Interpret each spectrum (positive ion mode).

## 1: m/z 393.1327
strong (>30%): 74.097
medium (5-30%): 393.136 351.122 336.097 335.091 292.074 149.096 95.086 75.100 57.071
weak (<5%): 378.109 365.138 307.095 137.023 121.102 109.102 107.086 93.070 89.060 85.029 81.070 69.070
Ranked ion formulas (unconfirmed): C15H25N2O8S+ 0.15. By mass alone: 95.086 C7H11+, 74.097 C4H12N+. tR 511 s.

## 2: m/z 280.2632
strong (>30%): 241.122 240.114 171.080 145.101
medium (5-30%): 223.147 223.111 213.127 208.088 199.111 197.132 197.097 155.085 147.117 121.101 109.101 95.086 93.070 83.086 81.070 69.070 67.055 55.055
Best ion formula, uncertain: C18H34NO+. A better scan would help confirm this. Much of the strong signal is not assigned to this ion. tR 511 s.

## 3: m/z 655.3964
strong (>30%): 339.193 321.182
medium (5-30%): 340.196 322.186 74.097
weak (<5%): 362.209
Best ion formula, uncertain: C40H56NaO6+. tR 511 s.
Peak assignments: m/z 321.182 C20H26NaO2+ | m/z 339.193 C20H28NaO3+

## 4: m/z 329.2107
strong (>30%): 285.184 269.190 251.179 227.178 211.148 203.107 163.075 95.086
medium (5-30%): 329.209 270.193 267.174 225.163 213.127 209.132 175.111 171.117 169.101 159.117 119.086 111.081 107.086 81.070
C21H29O3+; most likely C21H28O3 as [M+H]+. No structure assigned. tR 515 s.
Ranked candidates for C21H28O3 [M+H]+: methyl 7-oxodehydroabietate, COC(=O)C1(C)CCCC2(C)c3ccc(C(C)C)cc3C(=O)CC12 7% | C=C1CC23CC1CCC2C1(C)CCCC(C)(C(=O)OC)C1=CC3=O 4% | COC(=O)C1(C)CCCC2(C)C3=CCC4CC3(C=C4C=O)CCC12 4% | none of these 85%
Peak assignments: m/z 81.070 C6H9+ | m/z 95.086 C7H11+ | m/z 107.086 C8H11+ | m/z 111.081 C7H11O+ | m/z 119.086 C9H11+ | m/z 163.075 C10H11O2+ | m/z 169.101 C13H13+ | m/z 171.117 C13H15+ | m/z 175.111 C12H15O+ | m/z 203.107 C13H15O2+ | m/z 209.132 C16H17+ | m/z 211.148 C16H19+ | m/z 213.127 C15H17O+ | m/z 225.163 C17H21+ | m/z 251.179 C19H23+ | m/z 267.174 C19H23O+ | m/z 269.190 C19H25O+ | m/z 329.209 C21H29O3+ precursor

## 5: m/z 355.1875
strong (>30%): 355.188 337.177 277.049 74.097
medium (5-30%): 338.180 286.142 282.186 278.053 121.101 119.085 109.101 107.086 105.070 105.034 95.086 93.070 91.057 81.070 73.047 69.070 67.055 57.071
Best ion formula, uncertain: C20H28NaO4+. Much of the strong signal is not assigned to this ion. tR 517 s.

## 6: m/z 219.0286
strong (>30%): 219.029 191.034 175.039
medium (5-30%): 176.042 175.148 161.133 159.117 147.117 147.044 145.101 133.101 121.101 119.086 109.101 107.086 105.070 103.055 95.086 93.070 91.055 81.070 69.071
C11H7O5+; most likely C11H6O5 as [M+H]+. No structure assigned. tR 518 s.
Peak assignments: m/z 103.055 C8H7+ | m/z 147.044 C9H7O2+ | m/z 175.039 C10H7O3+ | m/z 191.034 C10H7O4+ | m/z 219.029 C11H7O5+ precursor

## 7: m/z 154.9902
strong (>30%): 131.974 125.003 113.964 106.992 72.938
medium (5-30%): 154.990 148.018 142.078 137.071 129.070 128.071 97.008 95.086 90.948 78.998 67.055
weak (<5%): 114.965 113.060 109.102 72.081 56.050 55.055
Probably not a sample metabolite as such: iron adduct ion, FeC4H7N2O+. tR 518 s.

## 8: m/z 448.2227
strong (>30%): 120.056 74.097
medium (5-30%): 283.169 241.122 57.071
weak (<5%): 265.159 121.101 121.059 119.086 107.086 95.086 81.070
Ranked ion formulas (unconfirmed): C26H30N3O4+ 0.74. If right, neutral C26H29N3O4, [M+H]+. Under C26H30N3O4+: fragments: 283.169 C19H23O2+, 241.122 C16H17O2+, 120.056 C6H6N3+, 95.086 C7H11+, 74.097 C4H12N+, 57.071 C4H9+. tR 519 s.

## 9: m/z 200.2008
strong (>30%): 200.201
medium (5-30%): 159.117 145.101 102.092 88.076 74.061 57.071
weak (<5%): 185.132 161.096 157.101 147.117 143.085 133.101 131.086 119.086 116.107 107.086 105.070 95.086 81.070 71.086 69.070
C12H26NO+; most likely C12H25NO as [M+H]+. No structure assigned. A better scan would help confirm this. tR 520 s.
Ranked candidates for C12H25NO [M+H]+: Dodecanamide, CCCCCCCCCCCC(N)=O 41% | none of these 59%
Peak assignments: m/z 57.071 C4H9+ | m/z 69.070 C5H9+ | m/z 71.086 C5H11+ | m/z 74.061 C3H8NO+ | m/z 81.070 C6H9+ | m/z 88.076 C4H10NO+ | m/z 95.086 C7H11+ | m/z 102.092 C5H12NO+ | m/z 107.086 C8H11+ | m/z 116.107 C6H14NO+ | m/z 200.201 C12H26NO+ precursor

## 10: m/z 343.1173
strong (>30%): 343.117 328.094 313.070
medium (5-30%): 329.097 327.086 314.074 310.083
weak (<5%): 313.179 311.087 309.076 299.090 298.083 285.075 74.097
C19H19O6+; most likely C19H18O6 as [M+H]+. No structure assigned. Likely class: Flavonoids. tR 522 s.
Ranked candidates for C19H18O6 [M+H]+: zapotin, COc1cccc(OC)c1-c1cc(=O)c2c(OC)c(OC)ccc2o1 11% | none of these 89%
Peak assignments: m/z 285.075 C16H13O5+ | m/z 309.076 C18H13O5+ | m/z 310.083 C18H14O5+• | m/z 313.070 C17H13O6+ | m/z 327.086 C18H15O6+ | m/z 328.094 C18H16O6+• | m/z 343.117 C19H19O6+ precursor

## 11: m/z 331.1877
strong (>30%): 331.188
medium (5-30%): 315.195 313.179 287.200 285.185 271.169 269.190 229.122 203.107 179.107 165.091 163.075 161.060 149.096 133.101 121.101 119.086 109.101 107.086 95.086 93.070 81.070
Best ion formula, uncertain: C18H28NaO4+. tR 522 s.
Peak assignments: m/z 81.070 C6H9+ | m/z 93.070 C7H9+ | m/z 95.086 C7H11+ | m/z 107.086 C8H11+ | m/z 109.101 C8H13+ | m/z 119.086 C9H11+ | m/z 149.096 C10H13O+ | m/z 161.060 C10H9O2+ | m/z 163.075 C10H11O2+ | m/z 165.091 C10H13O2+ | m/z 179.107 C11H15O2+ | m/z 203.107 C13H15O2+ | m/z 229.122 C15H17O2+ | m/z 271.169 C18H23O2+ | m/z 331.188 C18H28NaO4+ precursor

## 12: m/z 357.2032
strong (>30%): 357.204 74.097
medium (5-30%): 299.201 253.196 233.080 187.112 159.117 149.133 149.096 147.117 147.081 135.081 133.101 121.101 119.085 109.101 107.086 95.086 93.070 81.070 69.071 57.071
C20H30NaO4+; most likely C20H30O4 as [M+Na]+. No structure assigned. tR 523 s.
Peak assignments: m/z 57.071 C4H9+ | m/z 69.071 C5H9+ | m/z 81.070 C6H9+ | m/z 93.070 C7H9+ | m/z 95.086 C7H11+ | m/z 107.086 C8H11+ | m/z 109.101 C8H13+ | m/z 119.085 C9H11+ | m/z 135.081 C9H11O+ | m/z 147.081 C10H11O+ | m/z 149.096 C10H13O+ | m/z 149.133 C11H17+ | m/z 187.112 C13H15O+ | m/z 253.196 C19H25+ | m/z 299.201 C20H27O2+ | m/z 357.204 C20H30NaO4+ precursor

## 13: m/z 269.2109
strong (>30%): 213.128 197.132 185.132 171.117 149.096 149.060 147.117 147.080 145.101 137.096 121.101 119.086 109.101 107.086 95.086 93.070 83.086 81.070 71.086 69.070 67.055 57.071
C16H29O3+; most likely C16H28O3 as [M+H]+. No structure assigned. tR 523 s.
Peak assignments: m/z 57.071 C4H9+ | m/z 67.055 C5H7+ | m/z 69.070 C5H9+ | m/z 71.086 C5H11+ | m/z 81.070 C6H9+ | m/z 83.086 C6H11+ | m/z 93.070 C7H9+ | m/z 95.086 C7H11+ | m/z 107.086 C8H11+ | m/z 109.101 C8H13+ | m/z 119.086 C9H11+ | m/z 137.096 C9H13O+ | m/z 147.080 C10H11O+ | m/z 171.117 C13H15+ | m/z 185.132 C14H17+

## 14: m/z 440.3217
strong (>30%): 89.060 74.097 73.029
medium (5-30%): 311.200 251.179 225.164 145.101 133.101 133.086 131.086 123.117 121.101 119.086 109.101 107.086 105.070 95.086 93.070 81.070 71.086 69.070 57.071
Best ion formula, uncertain: C21H46NO8+. The call may need more than this one scan. tR 525 s.
Peak assignments: m/z 57.071 C4H9+ | m/z 69.070 C5H9+ | m/z 71.086 C5H11+ | m/z 73.029 C3H5O2+ | m/z 81.070 C6H9+ | m/z 89.060 C4H9O2+ | m/z 93.070 C7H9+ | m/z 95.086 C7H11+ | m/z 105.070 C8H9+ | m/z 107.086 C8H11+ | m/z 109.101 C8H13+ | m/z 119.086 C9H11+ | m/z 123.117 C9H15+ | m/z 225.164 C17H21+

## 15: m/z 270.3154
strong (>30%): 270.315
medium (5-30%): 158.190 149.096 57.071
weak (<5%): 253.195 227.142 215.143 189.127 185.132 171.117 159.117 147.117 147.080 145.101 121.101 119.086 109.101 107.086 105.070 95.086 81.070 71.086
Composition C18H40N+; not identified further. tR 527 s.

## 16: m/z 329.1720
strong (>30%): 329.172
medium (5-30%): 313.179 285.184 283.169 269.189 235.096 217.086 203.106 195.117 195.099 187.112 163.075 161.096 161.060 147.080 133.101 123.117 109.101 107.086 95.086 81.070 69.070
Best ion formula, uncertain: C18H26NaO4+. tR 528 s.
Peak assignments: m/z 69.070 C5H9+ | m/z 81.070 C6H9+ | m/z 95.086 C7H11+ | m/z 107.086 C8H11+ | m/z 109.101 C8H13+ | m/z 123.117 C9H15+ | m/z 147.080 C10H11O+ | m/z 161.060 C10H9O2+ | m/z 161.096 C11H13O+ | m/z 163.075 C10H11O2+ | m/z 187.112 C13H15O+ | m/z 195.099 C9H16NaO3+ | m/z 195.117 C15H15+ | m/z 203.106 C13H15O2+ | m/z 217.086 C13H13O3+ | m/z 329.172 C18H26NaO4+ precursor

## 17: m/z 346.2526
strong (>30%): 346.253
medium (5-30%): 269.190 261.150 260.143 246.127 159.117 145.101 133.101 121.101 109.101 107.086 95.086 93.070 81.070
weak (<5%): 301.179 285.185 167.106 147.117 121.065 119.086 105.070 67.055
By mass alone: 121.065 C8H9O+, 119.086 C9H11+, 109.101 C8H13+, 107.086 C8H11+, 105.070 C8H9+, 95.086 C7H11+, 93.070 C7H9+, 81.070 C6H9+. tR 529 s.

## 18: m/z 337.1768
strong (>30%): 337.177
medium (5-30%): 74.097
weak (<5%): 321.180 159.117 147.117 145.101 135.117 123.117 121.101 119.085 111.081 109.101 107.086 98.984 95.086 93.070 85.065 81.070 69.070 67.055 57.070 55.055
C20H26NaO3+; most likely C20H26O3 as [M+Na]+. No structure assigned. tR 529 s.
Peak assignments: m/z 55.055 C4H7+ | m/z 57.070 C4H9+ | m/z 67.055 C5H7+ | m/z 69.070 C5H9+ | m/z 81.070 C6H9+ | m/z 85.065 C5H9O+ | m/z 93.070 C7H9+ | m/z 95.086 C7H11+ | m/z 107.086 C8H11+ | m/z 109.101 C8H13+ | m/z 111.081 C7H11O+ | m/z 119.085 C9H11+ | m/z 123.117 C9H15+ | m/z 135.117 C10H15+ | m/z 337.177 C20H26NaO3+ precursor

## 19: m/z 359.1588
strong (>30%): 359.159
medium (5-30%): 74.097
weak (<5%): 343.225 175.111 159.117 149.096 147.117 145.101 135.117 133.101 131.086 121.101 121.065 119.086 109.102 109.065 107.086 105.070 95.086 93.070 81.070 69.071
By mass alone: 149.096 C10H13O+, 135.117 C10H15+, 121.065 C8H9O+, 119.086 C9H11+, 109.102 C8H13+, 109.065 C7H9O+, 107.086 C8H11+, 105.070 C8H9+, 95.086 C7H11+, 93.070 C7H9+, 81.070 C6H9+, 74.097 C4H12N+. tR 529 s.

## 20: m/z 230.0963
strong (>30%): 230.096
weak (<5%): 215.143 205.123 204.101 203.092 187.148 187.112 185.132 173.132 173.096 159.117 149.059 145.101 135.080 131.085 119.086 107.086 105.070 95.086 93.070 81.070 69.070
By mass alone: 135.080 C9H11O+, 119.086 C9H11+, 107.086 C8H11+, 105.070 C8H9+, 95.086 C7H11+, 93.070 C7H9+, 81.070 C6H9+, 69.070 C5H9+. tR 531 s.

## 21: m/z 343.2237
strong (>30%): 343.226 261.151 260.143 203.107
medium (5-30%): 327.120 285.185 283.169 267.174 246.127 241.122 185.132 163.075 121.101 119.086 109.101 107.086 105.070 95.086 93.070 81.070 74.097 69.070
Composition C20H32NaO3+; not identified further. Another ion of the same compound would help confirm this. tR 531 s.
Peak assignments: m/z 69.070 C5H9+ | m/z 81.070 C6H9+ | m/z 93.070 C7H9+ | m/z 95.086 C7H11+ | m/z 105.070 C8H9+ | m/z 107.086 C8H11+ | m/z 109.101 C8H13+ | m/z 119.086 C9H11+ | m/z 163.075 C10H11O2+ | m/z 185.132 C14H17+ | m/z 203.107 C13H15O2+ | m/z 343.226 C20H32NaO3+ precursor

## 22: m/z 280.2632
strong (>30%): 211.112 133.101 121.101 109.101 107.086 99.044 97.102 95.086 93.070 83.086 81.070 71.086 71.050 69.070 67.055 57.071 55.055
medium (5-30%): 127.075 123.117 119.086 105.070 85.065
Best ion formula, uncertain: C18H34NO+. tR 534 s.
Peak assignments: m/z 55.055 C4H7+ | m/z 57.071 C4H9+ | m/z 67.055 C5H7+ | m/z 69.070 C5H9+ | m/z 71.050 C4H7O+ | m/z 71.086 C5H11+ | m/z 81.070 C6H9+ | m/z 83.086 C6H11+ | m/z 85.065 C5H9O+ | m/z 93.070 C7H9+ | m/z 95.086 C7H11+ | m/z 97.102 C7H13+ | m/z 105.070 C8H9+ | m/z 107.086 C8H11+ | m/z 109.101 C8H13+ | m/z 119.086 C9H11+ | m/z 123.117 C9H15+

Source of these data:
Source given for the study: environmental samples
Acquired on: Q Exactive HF
Preparation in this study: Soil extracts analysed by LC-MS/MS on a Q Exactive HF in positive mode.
Run details: setting: forest; material: forest soil; method: positive mode LC-MS/MS, Q Exactive HF
Title: Tuebingen Forest Soil Meta-Metabolome
